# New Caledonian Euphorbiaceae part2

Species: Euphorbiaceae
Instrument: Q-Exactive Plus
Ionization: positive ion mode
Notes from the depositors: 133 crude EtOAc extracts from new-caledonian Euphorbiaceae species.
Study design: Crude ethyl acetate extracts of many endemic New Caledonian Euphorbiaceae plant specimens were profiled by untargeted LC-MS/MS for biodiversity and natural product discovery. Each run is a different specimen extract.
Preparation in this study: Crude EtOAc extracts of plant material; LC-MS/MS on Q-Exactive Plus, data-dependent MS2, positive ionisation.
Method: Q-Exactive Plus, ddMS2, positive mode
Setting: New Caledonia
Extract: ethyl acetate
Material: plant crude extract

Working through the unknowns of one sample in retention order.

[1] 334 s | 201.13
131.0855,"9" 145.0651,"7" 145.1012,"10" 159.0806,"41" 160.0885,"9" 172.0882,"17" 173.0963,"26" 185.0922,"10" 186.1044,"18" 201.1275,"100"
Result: No annotation.

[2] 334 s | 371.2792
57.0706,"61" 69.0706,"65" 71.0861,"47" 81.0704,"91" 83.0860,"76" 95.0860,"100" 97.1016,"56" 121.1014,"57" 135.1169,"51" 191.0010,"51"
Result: Low-mass fragments fit 135.1169 C10H15+, 121.1014 C9H13+, 97.1016 C7H13+, 95.0860 C7H11+, 83.0860 C6H11+, 81.0704 C6H9+, 71.0861 C5H11+.

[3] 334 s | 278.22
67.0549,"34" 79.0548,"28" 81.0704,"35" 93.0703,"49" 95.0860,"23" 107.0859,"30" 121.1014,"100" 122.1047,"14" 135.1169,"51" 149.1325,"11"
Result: Tentatively the lipid FA 18:3;O (C18H30O3, [M+H-H2O]+). What was isolated is the M+1 isotope of that ion. Estimated probability 0.60.

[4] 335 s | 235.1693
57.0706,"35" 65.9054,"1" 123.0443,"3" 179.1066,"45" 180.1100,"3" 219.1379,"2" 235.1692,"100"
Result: Low-mass fragments fit 123.0443 C7H7O2+.

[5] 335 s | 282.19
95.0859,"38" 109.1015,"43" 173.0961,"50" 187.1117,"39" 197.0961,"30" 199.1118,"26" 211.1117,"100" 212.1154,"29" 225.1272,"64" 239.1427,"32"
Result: Low-mass fragments fit 109.1015 C8H13+, 95.0859 C7H11+.

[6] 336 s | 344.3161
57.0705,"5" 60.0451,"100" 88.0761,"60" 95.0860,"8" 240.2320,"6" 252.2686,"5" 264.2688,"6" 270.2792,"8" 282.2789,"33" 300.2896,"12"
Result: Low-mass fragments fit 95.0860 C7H11+, 88.0761 C4H10NO+.

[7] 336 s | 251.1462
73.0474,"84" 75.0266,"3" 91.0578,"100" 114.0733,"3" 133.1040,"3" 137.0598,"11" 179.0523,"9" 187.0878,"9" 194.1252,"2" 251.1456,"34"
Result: Likely metal adduct ion. Estimated probability 0.86.

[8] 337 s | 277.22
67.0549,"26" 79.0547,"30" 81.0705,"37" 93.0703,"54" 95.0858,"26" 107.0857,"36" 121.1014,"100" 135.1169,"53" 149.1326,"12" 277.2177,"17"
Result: Unknown.

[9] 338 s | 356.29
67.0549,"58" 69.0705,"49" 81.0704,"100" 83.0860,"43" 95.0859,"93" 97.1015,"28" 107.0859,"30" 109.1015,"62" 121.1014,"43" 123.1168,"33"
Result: Low-mass fragments fit 123.1168 C9H15+, 121.1014 C9H13+, 109.1015 C8H13+, 107.0859 C8H11+, 97.1015 C7H13+, 95.0859 C7H11+, 83.0860 C6H11+, 81.0704 C6H9+, 69.0705 C5H9+.

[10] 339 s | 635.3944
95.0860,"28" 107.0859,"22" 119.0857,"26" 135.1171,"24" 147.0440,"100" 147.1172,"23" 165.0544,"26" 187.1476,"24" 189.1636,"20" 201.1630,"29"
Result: Low-mass fragments fit 147.1172 C11H15+, 135.1171 C10H15+, 119.0857 C9H11+, 107.0859 C8H11+, 95.0860 C7H11+.

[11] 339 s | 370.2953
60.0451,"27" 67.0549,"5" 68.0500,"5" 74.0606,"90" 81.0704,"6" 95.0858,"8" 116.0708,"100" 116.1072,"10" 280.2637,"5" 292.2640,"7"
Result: Low-mass fragments fit 116.1072 C6H14NO+, 116.0708 C5H10NO2+, 95.0858 C7H11+, 81.0704 C6H9+, 74.0606 C3H8NO+, 68.0500 C4H6N+.

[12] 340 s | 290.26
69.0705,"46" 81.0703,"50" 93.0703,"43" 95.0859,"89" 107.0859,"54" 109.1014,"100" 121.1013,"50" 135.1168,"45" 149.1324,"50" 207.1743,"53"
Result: Low-mass fragments fit 149.1324 C11H17+, 135.1168 C10H15+, 121.1013 C9H13+, 109.1014 C8H13+, 107.0859 C8H11+, 95.0859 C7H11+, 93.0703 C7H9+, 81.0703 C6H9+, 69.0705 C5H9+.

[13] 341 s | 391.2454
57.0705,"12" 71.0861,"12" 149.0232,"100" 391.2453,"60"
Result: Low-mass fragments fit 149.0232 C8H5O3+, 71.0861 C5H11+. Often a marker: 149.0232 (phthalate); isomers are possible.

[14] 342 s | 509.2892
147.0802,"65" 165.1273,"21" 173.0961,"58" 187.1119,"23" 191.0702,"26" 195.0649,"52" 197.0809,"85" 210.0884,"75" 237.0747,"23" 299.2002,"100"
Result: Low-mass fragments fit 165.1273 C11H17O+, 147.0802 C10H11O+.

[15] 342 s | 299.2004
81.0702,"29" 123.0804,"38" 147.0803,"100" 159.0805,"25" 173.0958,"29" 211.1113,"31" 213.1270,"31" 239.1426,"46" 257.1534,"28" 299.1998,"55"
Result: Low-mass fragments fit 147.0803 C10H11O+, 123.0804 C8H11O+, 81.0702 C6H9+.

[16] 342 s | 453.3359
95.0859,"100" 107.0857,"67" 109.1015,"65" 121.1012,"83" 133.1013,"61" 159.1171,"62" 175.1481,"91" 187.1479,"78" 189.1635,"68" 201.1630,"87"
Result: Low-mass fragments fit 159.1171 C12H15+, 133.1013 C10H13+, 121.1012 C9H13+, 109.1015 C8H13+, 107.0857 C8H11+, 95.0859 C7H11+.

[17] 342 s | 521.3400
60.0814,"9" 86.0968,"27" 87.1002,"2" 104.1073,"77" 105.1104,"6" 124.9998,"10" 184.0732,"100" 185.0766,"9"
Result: Low-mass fragments fit 104.1073 C5H14NO+, 86.0968 C5H12N+. Often a marker: 104.1073 (choline); isomers are possible.

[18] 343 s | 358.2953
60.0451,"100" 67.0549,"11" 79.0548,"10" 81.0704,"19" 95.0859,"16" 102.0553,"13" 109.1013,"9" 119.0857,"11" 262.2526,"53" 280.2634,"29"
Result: Low-mass fragments fit 119.0857 C9H11+, 109.1013 C8H13+, 102.0553 C4H8NO2+, 95.0859 C7H11+, 81.0704 C6H9+, 79.0548 C6H7+.

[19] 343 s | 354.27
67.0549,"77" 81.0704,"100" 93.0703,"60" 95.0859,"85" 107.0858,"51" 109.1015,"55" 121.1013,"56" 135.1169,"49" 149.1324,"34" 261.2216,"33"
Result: Low-mass fragments fit 149.1324 C11H17+, 135.1169 C10H15+, 121.1013 C9H13+, 109.1015 C8H13+, 107.0858 C8H11+, 95.0859 C7H11+, 93.0703 C7H9+, 81.0704 C6H9+.

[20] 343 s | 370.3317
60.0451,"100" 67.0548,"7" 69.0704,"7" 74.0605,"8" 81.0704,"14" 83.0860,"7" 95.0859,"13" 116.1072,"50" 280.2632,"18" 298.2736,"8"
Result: Low-mass fragments fit 116.1072 C6H14NO+, 95.0859 C7H11+, 83.0860 C6H11+, 81.0704 C6H9+, 74.0605 C3H8NO+, 69.0704 C5H9+, 67.0548 C5H7+.

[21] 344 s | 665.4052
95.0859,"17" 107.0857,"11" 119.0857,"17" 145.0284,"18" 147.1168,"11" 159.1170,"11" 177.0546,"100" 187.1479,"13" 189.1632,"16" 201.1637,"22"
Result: Low-mass fragments fit 159.1170 C12H15+, 147.1168 C11H15+, 119.0857 C9H11+, 107.0857 C8H11+, 95.0859 C7H11+.

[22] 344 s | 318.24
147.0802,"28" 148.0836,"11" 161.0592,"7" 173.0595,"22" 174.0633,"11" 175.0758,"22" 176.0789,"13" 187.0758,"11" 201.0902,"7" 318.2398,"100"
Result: No confident match or formula.

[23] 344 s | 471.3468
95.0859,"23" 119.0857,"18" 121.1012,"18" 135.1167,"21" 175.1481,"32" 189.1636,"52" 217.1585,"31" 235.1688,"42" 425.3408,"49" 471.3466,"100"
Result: Low-mass fragments fit 135.1167 C10H15+, 121.1012 C9H13+, 119.0857 C9H11+, 95.0859 C7H11+.

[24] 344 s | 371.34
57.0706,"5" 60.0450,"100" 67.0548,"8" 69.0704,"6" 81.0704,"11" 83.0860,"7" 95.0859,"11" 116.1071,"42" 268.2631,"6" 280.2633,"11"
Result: Low-mass fragments fit 116.1071 C6H14NO+, 95.0859 C7H11+, 83.0860 C6H11+, 81.0704 C6H9+, 69.0704 C5H9+, 67.0548 C5H7+.

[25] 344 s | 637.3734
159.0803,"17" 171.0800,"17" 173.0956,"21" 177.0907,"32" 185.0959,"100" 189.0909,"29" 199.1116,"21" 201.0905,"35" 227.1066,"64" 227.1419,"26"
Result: Low-mass fragments fit 159.0803 C11H11O+.

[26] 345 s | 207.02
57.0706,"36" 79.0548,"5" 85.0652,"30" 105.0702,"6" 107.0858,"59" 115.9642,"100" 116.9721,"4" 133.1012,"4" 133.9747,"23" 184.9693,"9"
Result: Likely inorganic or metal-containing ion. A better scan would help confirm this. Estimated probability 0.78.

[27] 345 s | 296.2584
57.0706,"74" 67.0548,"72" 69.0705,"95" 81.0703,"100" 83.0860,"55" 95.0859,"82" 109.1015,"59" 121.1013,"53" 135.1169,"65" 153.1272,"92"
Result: Low-mass fragments fit 153.1272 C10H17O+, 135.1169 C10H15+, 121.1013 C9H13+, 109.1015 C8H13+, 95.0859 C7H11+, 83.0860 C6H11+, 81.0703 C6H9+, 69.0705 C5H9+, 67.0548 C5H7+.

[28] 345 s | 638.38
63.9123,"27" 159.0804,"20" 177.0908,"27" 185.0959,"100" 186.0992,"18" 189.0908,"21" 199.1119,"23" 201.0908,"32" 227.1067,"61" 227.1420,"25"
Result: Low-mass fragments fit 159.0804 C11H11O+.

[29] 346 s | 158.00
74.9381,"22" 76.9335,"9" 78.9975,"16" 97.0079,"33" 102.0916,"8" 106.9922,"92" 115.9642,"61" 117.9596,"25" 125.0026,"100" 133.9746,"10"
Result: Likely inorganic or metal-containing ion. A better scan would help confirm this. Estimated probability 0.78.

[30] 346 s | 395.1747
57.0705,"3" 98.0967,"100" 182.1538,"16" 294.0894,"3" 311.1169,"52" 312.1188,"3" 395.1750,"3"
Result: Low-mass fragments fit 98.0967 C6H12N+.

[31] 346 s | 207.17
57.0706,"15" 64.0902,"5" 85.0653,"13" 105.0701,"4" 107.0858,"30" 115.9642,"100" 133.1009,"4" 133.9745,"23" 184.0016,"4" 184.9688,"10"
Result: Unassigned.

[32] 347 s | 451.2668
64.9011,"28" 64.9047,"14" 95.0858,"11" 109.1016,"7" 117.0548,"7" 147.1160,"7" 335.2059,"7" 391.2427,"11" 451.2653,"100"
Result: Low-mass fragments fit 117.0548 C5H9O3+, 109.1016 C8H13+, 95.0858 C7H11+.

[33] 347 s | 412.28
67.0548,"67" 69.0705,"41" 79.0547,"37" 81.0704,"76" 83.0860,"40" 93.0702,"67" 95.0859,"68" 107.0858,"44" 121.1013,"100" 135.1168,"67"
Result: Low-mass fragments fit 135.1168 C10H15+, 121.1013 C9H13+, 107.0858 C8H11+, 95.0859 C7H11+, 93.0702 C7H9+, 83.0860 C6H11+, 81.0704 C6H9+, 79.0547 C6H7+, 69.0705 C5H9+, 67.0548 C5H7+.

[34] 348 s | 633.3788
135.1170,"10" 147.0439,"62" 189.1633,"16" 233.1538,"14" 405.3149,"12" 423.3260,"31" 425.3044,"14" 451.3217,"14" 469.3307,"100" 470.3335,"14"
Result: Low-mass fragments fit 135.1170 C10H15+.
